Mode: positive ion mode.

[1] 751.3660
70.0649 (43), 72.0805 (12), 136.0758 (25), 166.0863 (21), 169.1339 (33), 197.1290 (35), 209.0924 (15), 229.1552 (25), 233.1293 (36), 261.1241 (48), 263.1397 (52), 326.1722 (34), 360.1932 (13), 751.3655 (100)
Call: [M+H]+ of C38H50N6O10; probably CC(C)C(NC(=O)C1CCCN1C(=O)C(N)Cc1ccc(O)cc1)C(=O)NC(CCC(=O)O)C(=O)N1CCCC1C(=O)NC(Cc1ccccc1)C(=O)O or a near isomer. (p = 0.72). Retention 4.8 min.
Peak formulas, by exact mass: 751.3655 = precursor; 263.1397 = C14H19N2O3+; 261.1241 = C14H17N2O3+; 233.1293 = C13H17N2O2+; 229.1552 = C11H21N2O3+; 209.0924 = C10H13N2O3+; 197.1290 = C10H17N2O2+; 169.1339 = C9H17N2O+; 166.0863 = C9H12NO2+; 136.0758 = C8H10NO+; 72.0805 = C4H10N+; 70.0649 = C4H8N+
Ranked candidates for C38H50N6O10 [M+H]+: CC(C)C(NC(=O)C1CCCN1C(=O)C(N)Cc1ccc(O)cc1)C(=O)NC(CCC(=O)O)C(=O)N1CCCC1C(=O)NC(Cc1ccccc1)C(=O)O 0.72; CC(C)C(NC(=O)C(N)Cc1ccc(O)cc1)C(=O)N1CCCC1C(=O)NC(CCC(=O)O)C(=O)N1CCCC1C(=O)NC(Cc1ccccc1)C(=O)O 0.04; other 0.24

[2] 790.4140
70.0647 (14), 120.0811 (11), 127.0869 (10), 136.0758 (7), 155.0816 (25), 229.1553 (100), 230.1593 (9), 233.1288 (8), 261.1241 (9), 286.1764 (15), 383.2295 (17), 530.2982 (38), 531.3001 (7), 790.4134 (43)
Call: Tentatively CCC(C)C(NC(=O)C1CCCN1C(=O)CNC(=O)C1CCCN1C(=O)C(Cc1ccccc1)NC(=O)C1CCCN1C(=O)C(N)Cc1ccc(O)cc1)C(=O)O or a related isomer (C41H55N7O9, [M+H]+). (p = 0.52). Retention 4.8 min.
Peak formulas, by exact mass: 790.4134 = precursor; 261.1241 = C14H17N2O3+; 233.1288 = C13H17N2O2+; 229.1553 = C11H21N2O3+; 155.0816 = C7H11N2O2+; 136.0758 = C8H10NO+; 127.0869 = C6H11N2O+; 70.0647 = C4H8N+
Ranked candidates for C41H55N7O9 [M+H]+: CCC(C)C(NC(=O)C1CCCN1C(=O)CNC(=O)C1CCCN1C(=O)C(Cc1ccccc1)NC(=O)C1CCCN1C(=O)C(N)Cc1ccc(O)cc1)C(=O)O 0.37; CC(C)CC(NC(=O)C1CCCN1C(=O)CNC(=O)C1CCCN1C(=O)C(Cc1ccccc1)NC(=O)C1CCCN1C(=O)C(N)Cc1ccc(O)cc1)C(=O)O (in silico) 0.04; other 0.59

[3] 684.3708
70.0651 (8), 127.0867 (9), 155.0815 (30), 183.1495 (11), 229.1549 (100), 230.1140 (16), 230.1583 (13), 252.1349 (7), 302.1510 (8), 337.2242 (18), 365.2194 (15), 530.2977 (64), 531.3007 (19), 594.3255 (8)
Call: Ion C34H50N7O8+, likely [M+H]+ of C34H49N7O8; structure open. (p = 0.89). Retention 4.8 min.
Peak formulas, by exact mass: 252.1349 = C12H18N3O3+; 229.1549 = C11H21N2O3+; 155.0815 = C7H11N2O2+; 127.0867 = C6H11N2O+; 70.0651 = C4H8N+

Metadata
Source: Burkholderia
Instrument: impact
Extract: solid-phase extraction
Medium: LB
Strain: Burkholderia multivorans ATCC 17616
Time: 48 h
Project: Burkholderia trimethoprim LB
MassIVE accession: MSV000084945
